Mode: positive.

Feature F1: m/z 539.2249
> 162.110 3
> 433.167 1
> 435.212 2
> 451.174 1
> 461.194 2 "C28H29O6+ (H7NaO3 lost)"
> 477.160 1
> 479.203 22 "C28H31O7+ (H5NaO2 lost)"
> 480.207 9
> 481.208 1
> 495.167 1
> 513.180 1
> 521.213 4 "C28H34NaO8+ (H2O lost)"
> 522.215 1
> 539.225 100 "precursor"
What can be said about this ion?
C28H36NaO9+; most likely C28H36O9 as [M+Na]+. No structure assigned. Confidence 0.84. Eluted at 286 s.

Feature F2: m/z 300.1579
> 98.973 13
> 103.053 10 "C8H7+ (C10H15NO3 lost)"
> 112.073 34 "C6H10NO+ (C12H12O2 lost)"
> 123.042 31 "C7H7O2+ (C11H15NO lost)"
> 131.048 24 "C9H7O+ (C9H15NO2 lost)"
> 138.090 8 "C8H12NO+ (C10H10O2 lost)"
> 141.068 51 "C11H9+ (C7H13NO3 lost)"
> 142.071 11
> 164.106 11 "C10H14NO+ (C8H8O2 lost)"
> 166.083 8
> 169.063 100 "C12H9O+ (C6H13NO2 lost)"
> 170.064 7
> 171.074 6
> 173.060 11
> 178.121 6 "C11H16NO+ (C7H6O2 lost)"
> 179.131 8
> 180.134 7
> 187.073 10 "C12H11O2+ (C6H11NO lost)"
> 197.060 24
> 215.069 29 "C13H11O3+ (C5H11N lost)"
> 215.115 6
> 243.149 22
Which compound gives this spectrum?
Tentatively O=C(C=CC=CC=Cc1ccc(O)c(O)c1)N1CCCCC1 (C18H21NO3, [M+H]+). Confidence 0.65. Eluted at 286 s.
Ranked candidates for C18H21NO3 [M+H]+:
O=C(C=CC=CC=Cc1ccc(O)c(O)c1)N1CCCCC1 65%
other 35%

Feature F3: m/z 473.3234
> 109.100 4 "C8H13+"
> 144.933 4
> 157.101 5 "C12H13+"
> 255.207 4
> 273.218 13
> 414.336 12
> 473.323 100 "precursor"
Which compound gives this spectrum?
C27H46NaO5+; most likely C27H46O5 as [M+Na]+. No structure assigned. Likely class: Steroids and steroid derivatives. This ion alone may not settle the call. Confidence 0.81. Eluted at 298 s.

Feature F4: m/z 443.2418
> 95.047 100 "C6H7O+"
> 99.042 37 "C5H7O2+"
> 145.099 31 "C11H13+"
> 157.099 30 "C12H13+"
> 171.078 28 "C12H11O+"
> 173.094 30 "C12H13O+"
> 197.095 29 "C14H13O+"
> 199.109 28 "C14H15O+"
> 211.110 41 "C15H15O+"
> 223.112 30
> 227.105 27 "C15H15O2+"
> 229.082 37 "C14H13O3+"
> 237.126 28 "C17H17O+"
> 263.142 31 "C19H19O+ (C7H16O5 lost)"
> 305.154 31
> 347.164 32
> 361.215 32 "C25H29O2+ (CH6O4 lost)"
> 379.227 34
> 389.210 73 "C26H29O3+ (3 H2O lost)"
> 390.215 27
> 407.220 58 "C26H31O4+ (2 H2O lost)"
> 443.241 53 "precursor"
What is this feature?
C26H35O6+; most likely C26H34O6 as [M+H]+. No structure assigned. Confidence 0.71. Eluted at 302 s.
Ranked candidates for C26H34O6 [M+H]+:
CC12C(=O)CC3C(C)(C1=CCC2c1ccoc1)C(O)C1OCC2(C)C(O)CC(O)C3(C)C12 18%
CC12CCC3C(C)(C(=O)CC4C(C)(C)C(O)CC(O)C34C)C1=CC(=O)OC2c1ccoc1 (in silico) 3%
other 79%

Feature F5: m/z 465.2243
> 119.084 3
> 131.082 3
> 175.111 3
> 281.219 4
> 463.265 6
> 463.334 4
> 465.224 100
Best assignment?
The ion is C26H34NaO6+. This ion alone may not settle the call. Eluted at 302 s.

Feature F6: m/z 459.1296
> 121.099 26
> 159.116 30 "C12H15+"
> 173.133 26
> 207.089 100
> 229.074 34
> 313.153 31
> 358.122 71
> 387.124 28
> 389.126 24 "C21H18ClN6+ (CH3NaO2 lost)"
Best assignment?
Best ion formula, uncertain: C22H21ClN6NaO2+. Likely class: Benzene and substituted derivatives. Confidence 0.86. Eluted at 305 s.

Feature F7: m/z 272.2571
> 86.057 9
> 100.074 20 "C5H10NO+ (C11H24O lost)"
> 254.246 100 "C16H32NO+ (H2O lost)"
> 255.249 12
> 272.256 20 "precursor"
Identity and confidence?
C16H34NO2+; most likely C16H33NO2 as [M+H]+. No structure assigned. Confidence 0.81. Eluted at 315 s.
Ranked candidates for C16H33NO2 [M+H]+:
CCCCCCCCCCCCN1CCOC(O)C1 (in silico) 11%
other 89%

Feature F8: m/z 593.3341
> 124.074 4 "C7H10NO+"
> 140.068 5
> 180.099 100 "C10H14NO2+"
> 181.102 13
> 303.169 55
> 304.171 9
> 343.164 18
> 344.168 5
> 468.249 11 "C31H34NO3+ (C2H11N3O3 lost)"
Which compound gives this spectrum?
Tentatively Urobilinogen, CCC1=C(C)C(Cc2[nH]c(Cc3[nH]c(CC4NC(=O)C(C)=C4CC)c(C)c3CCC(=O)O)c(CCC(=O)O)c2C)NC1=O (C33H44N4O6, [M+H]+). Likely class: Tetrapyrroles and derivatives. Confidence 0.64. Eluted at 317 s.
Ranked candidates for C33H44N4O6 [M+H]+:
Urobilinogen, CCC1=C(C)C(Cc2[nH]c(Cc3[nH]c(CC4NC(=O)C(C)=C4CC)c(C)c3CCC(=O)O)c(CCC(=O)O)c2C)NC1=O 64%
CCC1=C(C)C(Cc2[nH]c(Cc3[nH]c(CC4NC(=O)C(CC)=C4C)c(C)c3CCC(=O)O)c(CCC(=O)O)c2C)NC1=O 6%
other 30%

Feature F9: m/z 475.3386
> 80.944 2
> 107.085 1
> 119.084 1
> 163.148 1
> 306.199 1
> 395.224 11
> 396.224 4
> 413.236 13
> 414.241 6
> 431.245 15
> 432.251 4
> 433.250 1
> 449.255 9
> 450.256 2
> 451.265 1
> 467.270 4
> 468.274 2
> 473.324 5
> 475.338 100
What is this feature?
The ion is C27H48NaO5+. This ion alone may not settle the call. Eluted at 318 s.

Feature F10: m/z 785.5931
> 135.114 4 "C10H15+"
> 309.256 35 "C23H33+"
> 310.259 9
> 337.251 13 "C24H33O+"
> 339.267 17 "C24H35O+"
> 340.270 5
> 355.262 52 "C24H35O2+"
> 356.265 18
> 357.277 100 "C24H37O2+"
> 358.281 28
> 373.272 71 "C24H37O3+"
> 374.276 23
> 375.284 10 "C24H39O3+"
> 391.283 32 "C24H39O4+"
> 392.286 10
What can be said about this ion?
Best ion formula, uncertain: C48H81O8+. Confidence 0.58. Eluted at 335 s.

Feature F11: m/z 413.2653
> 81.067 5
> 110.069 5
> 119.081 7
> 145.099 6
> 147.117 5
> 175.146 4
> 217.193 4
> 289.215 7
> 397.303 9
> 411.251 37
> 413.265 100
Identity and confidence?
The ion is C24H38NaO4+. This scan alone may not settle the call. Eluted at 338 s.

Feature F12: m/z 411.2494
> 91.052 7
> 93.069 9 "C7H9+"
> 95.082 8
> 107.084 9 "C8H11+"
> 109.098 8
> 119.084 19 "C9H11+"
> 121.096 6
> 135.078 5
> 159.116 15 "C12H15+"
> 171.116 6 "C13H15+"
> 187.147 9 "C14H19+"
> 197.132 7 "C15H17+"
> 211.139 6
> 355.260 7
> 397.311 8
> 411.247 100 "precursor"
Best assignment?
C24H36NaO4+; most likely C24H36O4 as [M+Na]+. No structure assigned. Likely class: Steroids and steroid derivatives. This scan alone may not settle the call. Confidence 0.80. Eluted at 340 s.
Ranked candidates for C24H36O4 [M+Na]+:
3,12-Diketocholanic acid, CC(CCC(=O)O)C1CCC2C3CCC4CC(=O)CCC4(C)C3CC(=O)C12C 32%
7alpha-hydroxy-3-oxochol-4-en-24-oate, CC(CCC(=O)O)C1CCC2C3C(O)CC4=CC(=O)CCC4(C)C3CCC12C 13%
3,6-Diketocholanic acid, CC(CCC(=O)O)C1CCC2C3CC(=O)C4CC(=O)CCC4(C)C3CCC12C 7%
CC(CCC(=O)O)C1CC(=O)C2=C3CCC4CC(O)CCC4(C)C3CCC21C 4%
other 44%

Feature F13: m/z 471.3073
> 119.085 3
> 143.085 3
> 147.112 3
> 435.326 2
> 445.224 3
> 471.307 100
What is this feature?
Tentatively Chaxalactin C, CCC=CC1CC=CC=CC(OC)C(O)C(O)C(C)C=CCC(C)C=CC=C(C)C=CC(=O)O1 (C29H42O5, [M+H]+). Eluted at 340 s.

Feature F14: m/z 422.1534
> 201.081 4 "C12H10FN2+"
> 242.106 8 "C14H13FN3+ (C6H12O4S lost)"
> 256.122 11
> 270.139 100
> 271.142 20
> 284.155 24
> 285.156 5
> 342.161 9
> 343.165 5
> 344.176 13 "C19H23FN3O2+ (CH2O2S lost)"
> 422.153 53 "precursor"
Which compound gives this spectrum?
[M+H]+ of C20H24FN3O4S; a weak lead is CC(C)c1nc(N(C)S(C)(=O)=O)nc(-c2ccc(F)cc2)c1C=CC1OCCO1 or something close to it. Confidence 0.52. Eluted at 352 s.

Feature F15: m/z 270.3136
> 102.126 2 "C6H16N+ (C12H24 lost)"
> 184.202 2 "C12H26N+ (C6H14 lost)"
> 186.220 25 "C12H28N+ (C6H12 lost)"
> 187.223 3
> 270.313 100 "precursor"
Which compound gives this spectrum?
Best ion formula, uncertain: C18H40N+. Confidence 0.80. Eluted at 357 s.

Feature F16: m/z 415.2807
> 95.083 10
> 107.083 9
> 119.085 11 "C9H11+"
> 121.099 11 "C9H13+"
> 145.099 22 "C11H13+"
> 147.113 18
> 159.114 15
> 161.129 11
> 171.115 15 "C13H15+"
> 173.129 14
> 187.145 9
> 199.146 16 "C15H19+"
> 213.162 17 "C16H21+"
> 227.176 11
> 241.193 12 "C18H25+ (C6H15NaO4 lost)"
> 254.202 14
> 255.209 18 "C19H27+ (C5H13NaO4 lost)"
> 287.199 9 "C19H27O2+ (C5H13NaO2 lost)"
> 289.214 10 "C19H29O2+ (C5H11NaO2 lost)"
> 397.309 100
> 398.313 35
> 415.277 16 "precursor"
What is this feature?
The ion is C24H40NaO4+. Likely class: Steroids and steroid derivatives. Confidence 1.00. Eluted at 358 s.

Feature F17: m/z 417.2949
> 81.067 6
> 83.084 10 "C6H11+"
> 95.083 13 "C7H11+"
> 97.098 9
> 106.048 69 "C3H8NO3+"
> 107.082 9 "C3H11N2O2+"
> 110.070 10
> 116.031 23
> 117.065 7 "C4H9N2O2+"
> 119.084 5 "C9H11+"
> 121.099 18 "C9H13+"
> 125.098 6
> 145.058 100 "C5H9N2O3+"
> 163.069 21 "C5H11N2O4+"
> 163.147 5 "C12H19+"
> 219.207 12 "C16H27+ (C5H14N2O6 lost)"
> 237.219 29 "C16H29O+ (C5H12N2O5 lost)"
> 238.227 8
> 266.243 26 "C17H32NO+ (C4H9NO5 lost)"
> 267.249 5
> 312.250 11 "C18H34NO3+ (C3H7NO3 lost)"
> 381.271 9 "C21H37N2O4+ (2 H2O lost)"
Best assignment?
C21H41N2O6+; most likely C21H40N2O6 as [M+H]+. No structure assigned. Likely class: Carboxylic acids and derivatives. This scan alone may not settle the call. Confidence 0.87. Eluted at 372 s.
Ranked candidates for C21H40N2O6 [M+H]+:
CCCCCCCCCCCCCC(O)CC(=O)NCC(=O)NC(CO)C(=O)O (in silico) 12%
CC(C)CCCCCCCCCCC(O)CC(=O)NCC(=O)NC(CO)C(=O)O (in silico) 5%
other 83%

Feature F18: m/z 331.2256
> 105.067 20 "C8H9+"
> 123.041 22 "C7H7O2+"
> 133.099 38 "C10H13+ (C11H18O3 lost)"
> 137.058 14 "C8H9O2+ (C13H22O lost)"
> 149.059 9 "C9H9O2+ (C12H22O lost)"
> 173.094 9 "C12H13O+ (C9H18O2 lost)"
> 175.109 27 "C12H15O+ (C9H16O2 lost)"
> 177.126 8 "C12H17O+ (C9H14O2 lost)"
> 193.120 94 "C12H17O2+ (C9H14O lost)"
> 201.088 65 "C13H13O2+ (C8H18O lost)"
> 207.134 9 "C13H19O2+ (C8H12O lost)"
> 217.121 16 "C14H17O2+ (C7H14O lost)"
> 225.122 12
> 231.136 25 "C15H19O2+ (C6H12O lost)"
> 233.152 12 "C15H21O2+ (C6H10O lost)"
> 243.138 13
> 245.154 13
> 257.153 29 "C17H21O2+ (C4H10O lost)"
> 271.168 24 "C18H23O2+ (C3H8O lost)"
> 295.203 18 "C21H27O+ (2 H2O lost)"
> 313.214 100 "C21H29O2+ (H2O lost)"
> 314.218 16
Identity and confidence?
[M+H]+ of C21H30O3; a weak lead is 11-Hydroxy-THC, CCCCCc1cc(O)c2c(c1)OC(C)(C)C1CCC(CO)=CC21 or something close to it. Confidence 0.68. Eluted at 387 s.
Ranked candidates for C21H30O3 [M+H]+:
11-Hydroxy-THC, CCCCCc1cc(O)c2c(c1)OC(C)(C)C1CCC(CO)=CC21 37%
7-Hydroxycannabidiol, C=C(C)C1CCC(CO)=CC1c1c(O)cc(CCCCC)cc1O 18%
8-Hydroxy-delta-9-THC, CCCCCc1cc(O)c2c(c1)OC(C)(C)C1CC(O)C(C)=CC21 11%
6beta-hydroxycannabidiol, C=C(C)C1CC(O)C(C)=CC1c1c(O)cc(CCCCC)cc1O 9%
CCCCCc1cc(O)c2c(c1)OC(C)(C)C1CC=C(C)C(O)C21 4%
other 21%

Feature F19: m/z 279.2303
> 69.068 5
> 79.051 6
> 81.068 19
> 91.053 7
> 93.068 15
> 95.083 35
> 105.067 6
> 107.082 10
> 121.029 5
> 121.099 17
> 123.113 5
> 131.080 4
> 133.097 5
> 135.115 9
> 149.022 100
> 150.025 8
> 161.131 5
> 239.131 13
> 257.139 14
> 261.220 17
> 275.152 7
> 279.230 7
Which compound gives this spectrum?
The ion is C18H31O2+. Much of the strong signal is not assigned to this ion. Eluted at 407 s.

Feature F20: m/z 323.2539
> 81.068 24
> 93.068 33
> 95.083 32
> 97.063 22 "C6H9O+"
> 97.099 57 "C7H13+"
> 107.083 53
> 109.099 26
> 111.077 26 "C5H12NaO+"
> 111.114 27 "C8H15+"
> 121.099 48 "C9H13+"
> 125.093 23 "C6H14NaO+ (C12H22O2 lost)"
> 135.114 68
> 139.110 40 "C9H15O+ (C9H21NaO2 lost)"
> 149.130 64 "C11H17+ (C7H19NaO3 lost)"
> 153.125 28 "C10H17O+ (C8H19NaO2 lost)"
> 163.148 50 "C12H19+ (C6H17NaO3 lost)"
> 177.161 25 "C13H21+ (C5H15NaO3 lost)"
> 191.177 29
> 247.239 39
> 265.250 32 "C18H33O+ (H3NaO2 lost)"
> 321.208 38
> 323.253 100 "precursor"
Best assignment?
Best ion formula, uncertain: C18H36NaO3+. Confidence 0.75. Eluted at 420 s.
Ranked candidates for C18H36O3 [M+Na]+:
18-hydroxyoctadecanoic acid, O=C(O)CCCCCCCCCCCCCCCCCO 24%
10(S)-Hydroxyoctadecanoic acid, CCCCCCCCC(O)CCCCCCCCC(=O)O 11%
9-hydroxy-octadecanoate, CCCCCCCCCC(O)CCCCCCCC(=O)O 4%
11-Hydroxystearic acid, CCCCCCCC(O)CCCCCCCCCC(=O)O 4%
other 57%

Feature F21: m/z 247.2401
> 67.053 17 "C5H7+ (C13H24 lost)"
> 79.052 39 "C6H7+ (C12H24 lost)"
> 81.068 29 "C6H9+ (C12H22 lost)"
> 83.084 8 "C6H11+ (C12H20 lost)"
> 91.052 28 "C7H7+ (C11H24 lost)"
> 93.067 100
> 94.072 7
> 95.083 46 "C7H11+ (C11H20 lost)"
> 105.043 7
> 105.069 7 "C8H9+ (C10H22 lost)"
> 107.084 63 "C8H11+ (C10H20 lost)"
> 109.099 26 "C8H13+ (C10H18 lost)"
> 121.099 78 "C9H13+ (C9H18 lost)"
> 122.102 12
> 135.115 87 "C10H15+ (C8H16 lost)"
> 149.131 39 "C11H17+ (C7H14 lost)"
> 151.146 9 "C11H19+ (C7H12 lost)"
> 163.147 30 "C12H19+ (C6H12 lost)"
> 177.161 22 "C13H21+ (C5H10 lost)"
> 191.177 18 "C14H23+ (C4H8 lost)"
> 205.190 9
> 247.241 24 "precursor"
What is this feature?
The ion is C18H31+. Confidence 1.00. Eluted at 420 s.

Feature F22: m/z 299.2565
> 67.052 9 "C5H7+"
> 71.083 29 "C5H11+"
> 79.053 21 "C6H7+"
> 81.068 60 "C6H9+"
> 83.083 14 "C6H11+"
> 91.052 10 "C7H7+"
> 93.068 9 "C7H9+"
> 95.083 51 "C7H11+"
> 97.099 18 "C7H13+"
> 105.067 12 "C8H9+ (C10H26O3 lost)"
> 107.083 28 "C8H11+ (C10H24O3 lost)"
> 109.099 39 "C8H13+ (C10H22O3 lost)"
> 119.083 16 "C9H11+ (C9H24O3 lost)"
> 123.114 53 "C9H15+ (C9H20O3 lost)"
> 133.099 28 "C10H13+ (C8H22O3 lost)"
> 141.125 100 "C9H17O+ (C9H18O2 lost)"
> 147.114 17 "C11H15+ (C7H20O3 lost)"
> 161.131 13 "C12H17+ (C6H18O3 lost)"
> 169.156 13 "C11H21O+ (C7H14O2 lost)"
> 235.240 11 "C17H31+ (CH2O2 + H2O lost)"
> 245.224 15 "C18H29+ (3 H2O lost)"
> 253.251 12 "C17H33O+ (CH2O2 lost)"
What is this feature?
Tentatively 10-Oxooctadecanoic acid, CCCCCCCCC(=O)CCCCCCCCC(=O)O (C18H34O3, [M+H]+). Likely class: Fatty Acyls. Confidence 0.65. Eluted at 431 s.
Ranked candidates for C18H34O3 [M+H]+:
10-Oxooctadecanoic acid, CCCCCCCCC(=O)CCCCCCCCC(=O)O 65%
other 35%

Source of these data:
Organism: Homo sapiens
Instrument: maXis
Preparation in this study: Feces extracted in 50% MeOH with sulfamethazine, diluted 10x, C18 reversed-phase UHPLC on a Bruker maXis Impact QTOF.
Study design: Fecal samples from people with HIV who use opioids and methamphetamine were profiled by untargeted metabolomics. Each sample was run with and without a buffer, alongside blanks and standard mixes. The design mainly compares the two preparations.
Sample metadata: clinical group: HIV infection with opioid and methamphetamine addiction; treatment: no buffer; material: feces; method: C18 RP-UHPLC, Bruker maXis Impact; extract: 50% methanol
Data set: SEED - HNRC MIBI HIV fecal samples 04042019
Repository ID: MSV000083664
